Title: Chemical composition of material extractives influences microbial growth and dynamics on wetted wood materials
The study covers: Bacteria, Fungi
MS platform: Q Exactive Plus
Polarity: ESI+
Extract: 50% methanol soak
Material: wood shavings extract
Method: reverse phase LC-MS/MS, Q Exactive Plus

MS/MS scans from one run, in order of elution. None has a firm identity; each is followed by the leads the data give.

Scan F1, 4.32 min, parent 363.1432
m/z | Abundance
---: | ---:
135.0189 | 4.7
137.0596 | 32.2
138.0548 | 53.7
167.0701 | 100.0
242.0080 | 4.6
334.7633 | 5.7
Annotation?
Ion formula probably C19H23O7+. Confidence 0.87.
Peaks: 137.0596 = C8H9O2+; 167.0701 = C9H11O3+

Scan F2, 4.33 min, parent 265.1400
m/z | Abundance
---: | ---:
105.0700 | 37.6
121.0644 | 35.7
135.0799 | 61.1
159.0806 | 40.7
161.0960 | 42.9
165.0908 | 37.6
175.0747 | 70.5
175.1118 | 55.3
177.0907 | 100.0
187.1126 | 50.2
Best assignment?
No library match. No confident formula.

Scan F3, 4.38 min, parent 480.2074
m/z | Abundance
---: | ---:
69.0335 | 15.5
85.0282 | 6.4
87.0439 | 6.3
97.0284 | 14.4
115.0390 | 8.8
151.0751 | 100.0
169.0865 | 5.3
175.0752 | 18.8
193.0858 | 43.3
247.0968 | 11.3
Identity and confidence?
[M+NH4]+ of C20H30O12; a weak lead is COc1cc(CCOC2OC(COC3OCC(O)(CO)C3O)C(O)C(O)C2O)ccc1O or something close to it. Confidence 0.50.
Possible structures for C20H30O12 [M+NH4]+ (probability): 0.13 COc1cc(CCOC2OC(COC3OCC(O)(CO)C3O)C(O)C(O)C2O)ccc1O; 0.05 COc1cc(CCO)ccc1OC1OC(COC2OCC(O)(CO)C2O)C(O)C(O)C1O; 0.82 something else
Peaks: 69.0335 = C4H5O+; 85.0282 = C4H5O2+; 87.0439 = C4H7O2+; 97.0284 = C5H5O2+; 115.0390 = C5H7O3+; 151.0751 = C9H11O2+; 169.0865 = C9H13O3+; 175.0752 = C11H11O2+; 193.0858 = C11H13O3+; 247.0968 = C14H15O4+
